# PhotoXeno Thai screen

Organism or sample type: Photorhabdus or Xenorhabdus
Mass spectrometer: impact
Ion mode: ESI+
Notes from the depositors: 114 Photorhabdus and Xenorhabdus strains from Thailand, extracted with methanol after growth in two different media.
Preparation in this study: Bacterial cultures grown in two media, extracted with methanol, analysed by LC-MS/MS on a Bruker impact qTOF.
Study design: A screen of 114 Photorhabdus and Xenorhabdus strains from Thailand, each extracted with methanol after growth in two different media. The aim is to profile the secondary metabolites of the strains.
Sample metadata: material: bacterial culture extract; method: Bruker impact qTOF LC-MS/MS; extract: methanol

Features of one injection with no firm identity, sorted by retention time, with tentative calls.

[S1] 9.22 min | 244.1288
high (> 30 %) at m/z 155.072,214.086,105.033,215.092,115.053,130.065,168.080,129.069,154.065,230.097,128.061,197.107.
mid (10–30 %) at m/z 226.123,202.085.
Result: Formula candidates: C15H18NO2+ 0.62. If C15H18NO2+: peaks explained: 226.123 C15H16NO+, 214.086 C13H12NO2+, 202.085 C12H12NO2+, 168.080 C12H10N+, 154.065 C11H8N+, 130.065 C9H8N+, 115.053 C9H7+, 105.033 C7H5O+. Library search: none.

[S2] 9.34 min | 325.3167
high (> 30 %) at m/z 308.295 [C20H38NO+ (NH3 lost)].
mid (10–30 %) at m/z 325.321 [C20H41N2O+ (precursor)],306.095,309.297,95.084 [C7H11+],97.099 [C7H13+].
low (≤ 10 %) at m/z 199.046,115.052,137.130 [C10H17+],121.101 [C9H13+],168.081,237.220 [C16H29O+ (C4H12N2 lost)],152.948,235.095.
Result: A weak lead: FA 16:1 amide of putrescine, C20H40N2O, [M+H]+. Confidence 0.73.

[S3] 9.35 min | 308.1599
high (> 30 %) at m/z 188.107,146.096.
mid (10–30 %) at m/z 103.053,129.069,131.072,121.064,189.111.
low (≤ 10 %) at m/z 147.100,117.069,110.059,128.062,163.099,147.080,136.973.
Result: Formula candidates: C15H22N3O4+ 0.09. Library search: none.

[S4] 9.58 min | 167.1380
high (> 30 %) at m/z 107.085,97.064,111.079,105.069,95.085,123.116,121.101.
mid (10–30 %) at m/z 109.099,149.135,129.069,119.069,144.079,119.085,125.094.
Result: No formula scored well. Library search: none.

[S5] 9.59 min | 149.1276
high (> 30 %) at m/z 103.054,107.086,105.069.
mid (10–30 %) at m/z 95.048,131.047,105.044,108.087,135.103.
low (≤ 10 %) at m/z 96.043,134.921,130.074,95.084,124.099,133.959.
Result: No formula scored well. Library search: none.

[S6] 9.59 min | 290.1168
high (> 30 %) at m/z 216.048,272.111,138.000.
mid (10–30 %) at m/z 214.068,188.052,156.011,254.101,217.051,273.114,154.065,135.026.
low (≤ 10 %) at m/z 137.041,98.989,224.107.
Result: Formula candidates: C16H20NO2S+ 0.44. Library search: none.

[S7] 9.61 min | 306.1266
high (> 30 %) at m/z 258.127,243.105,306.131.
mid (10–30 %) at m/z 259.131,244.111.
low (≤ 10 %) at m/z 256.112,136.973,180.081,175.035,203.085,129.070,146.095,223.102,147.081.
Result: Formula candidates: C15H20N3O2S+ 0.18. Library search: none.

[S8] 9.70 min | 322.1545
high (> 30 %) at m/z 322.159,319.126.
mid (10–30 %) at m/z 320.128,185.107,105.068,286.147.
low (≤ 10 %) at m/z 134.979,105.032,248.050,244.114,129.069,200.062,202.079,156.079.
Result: Formula candidates: C19H20N3O2+ 0.10. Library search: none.

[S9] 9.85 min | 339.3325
high (> 30 %) at m/z 322.310 [C21H40NO+ (NH3 lost)],339.337 [C21H43N2O+ (precursor)].
mid (10–30 %) at m/z 323.314.
low (≤ 10 %) at m/z 95.085 [C7H11+],109.100 [C8H13+],121.100 [C9H13+],135.116 [C10H15+],107.084 [C8H11+],251.235 [C17H31O+ (C4H12N2 lost)],97.100,149.132,324.315,233.226,123.115.
Result: C21H43N2O+; most likely C21H42N2O as [M+H]+. No structure assigned. Confidence 0.89.

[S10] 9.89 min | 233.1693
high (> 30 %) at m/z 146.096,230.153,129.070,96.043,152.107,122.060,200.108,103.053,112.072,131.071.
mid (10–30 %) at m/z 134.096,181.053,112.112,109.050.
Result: By mass alone: 112.112 C7H14N+. No formula scored well. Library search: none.

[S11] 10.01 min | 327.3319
high (> 30 %) at m/z 310.310 [C20H40NO+ (NH3 lost)].
mid (10–30 %) at m/z 311.314,327.336 [C20H43N2O+ (precursor)].
low (≤ 10 %) at m/z 298.148,109.099 [C8H13+],95.085 [C7H11+],239.236 [C16H31O+ (C4H12N2 lost)],153.070,312.316,152.946,118.981,154.945,97.100,162.946.
Result: Tentatively palmitoylputrescine, CCCCCCCCCCCCCCCC(=O)NCCCCN or a related isomer (C20H42N2O, [M+H]+). Confidence 0.61.

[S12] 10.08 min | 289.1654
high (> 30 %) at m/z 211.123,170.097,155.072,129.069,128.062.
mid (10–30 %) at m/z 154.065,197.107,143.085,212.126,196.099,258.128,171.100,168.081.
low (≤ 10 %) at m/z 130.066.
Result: Formula candidates: C15H21N4O2+ 0.26. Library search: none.

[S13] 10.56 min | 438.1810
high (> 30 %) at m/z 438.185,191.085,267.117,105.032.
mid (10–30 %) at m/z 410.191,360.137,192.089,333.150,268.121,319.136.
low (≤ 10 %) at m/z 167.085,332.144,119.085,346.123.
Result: Losses from the precursor: C6H6 to 360.137. Formula candidates: C24H28N3O3S+ 0.36. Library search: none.

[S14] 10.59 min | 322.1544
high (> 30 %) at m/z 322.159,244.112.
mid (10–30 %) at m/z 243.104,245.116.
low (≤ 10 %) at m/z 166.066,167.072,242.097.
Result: Formula candidates: C19H20N3O2+ 0.39; C24H20N+ 0.14. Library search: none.

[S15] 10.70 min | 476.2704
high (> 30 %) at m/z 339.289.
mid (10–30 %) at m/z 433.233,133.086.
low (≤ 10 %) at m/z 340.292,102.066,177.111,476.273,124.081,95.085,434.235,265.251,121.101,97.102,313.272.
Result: Tentative composition C21H44NNaO7P+.
